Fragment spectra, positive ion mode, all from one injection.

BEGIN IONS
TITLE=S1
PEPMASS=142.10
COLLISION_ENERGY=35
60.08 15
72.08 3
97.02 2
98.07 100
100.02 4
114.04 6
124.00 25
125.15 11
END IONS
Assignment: C6H12N3O+; most likely C6H11N3O as [M+H]+. No structure assigned. This scan alone may not settle the call. Eluted at 834 s.
Candidates for C6H11N3O [M+H]+, with the chance of each: 0.09 Histidinol, NC(CO)Cc1c[nH]cn1 | 0.03 2-(5-amino-3-methylpyrazol-1-yl)ethanol, Cc1cc(N)n(CCO)n1 | 0.88 none of these

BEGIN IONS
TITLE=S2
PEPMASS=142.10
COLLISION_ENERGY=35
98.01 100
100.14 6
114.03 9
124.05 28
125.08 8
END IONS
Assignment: Best ion formula, uncertain: C6H12N3O+. This scan alone may not settle the call. Eluted at 836 s.

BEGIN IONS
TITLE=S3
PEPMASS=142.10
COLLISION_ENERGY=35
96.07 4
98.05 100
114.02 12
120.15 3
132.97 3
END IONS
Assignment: Best ion formula, uncertain: C6H12N3O+. This scan alone may not settle the call. Eluted at 838 s.

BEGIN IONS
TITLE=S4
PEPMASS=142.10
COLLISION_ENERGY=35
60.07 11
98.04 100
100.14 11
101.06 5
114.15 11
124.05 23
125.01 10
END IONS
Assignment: Best ion formula, uncertain: C6H12N3O+. This scan alone may not settle the call. Eluted at 840 s.

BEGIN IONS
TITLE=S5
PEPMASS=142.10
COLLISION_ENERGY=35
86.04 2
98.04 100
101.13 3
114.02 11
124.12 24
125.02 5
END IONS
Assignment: Best ion formula, uncertain: C6H12N3O+. This scan alone may not settle the call. Eluted at 842 s.

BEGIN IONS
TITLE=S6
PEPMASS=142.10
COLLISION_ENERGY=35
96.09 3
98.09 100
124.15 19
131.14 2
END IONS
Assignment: Best ion formula, uncertain: C6H12N3O+. This scan alone may not settle the call. The spectrum may be mixed. Eluted at 844 s.

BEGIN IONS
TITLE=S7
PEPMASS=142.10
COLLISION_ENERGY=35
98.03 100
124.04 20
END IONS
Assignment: Best ion formula, uncertain: C6H12N3O+. Eluted at 846 s.

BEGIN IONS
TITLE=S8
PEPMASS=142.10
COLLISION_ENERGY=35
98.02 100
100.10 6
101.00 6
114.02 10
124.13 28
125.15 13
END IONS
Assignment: Best ion formula, uncertain: C6H12N3O+. This scan alone may not settle the call. The spectrum may be mixed. Eluted at 848 s.

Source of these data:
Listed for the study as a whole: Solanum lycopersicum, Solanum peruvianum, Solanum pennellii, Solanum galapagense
Instrument: LTQ-FT (Thermo Fisher Scientific)
Sample: cultivar: Furikoma; tissue: fruit; organism: Solanum lycopersicum
Study: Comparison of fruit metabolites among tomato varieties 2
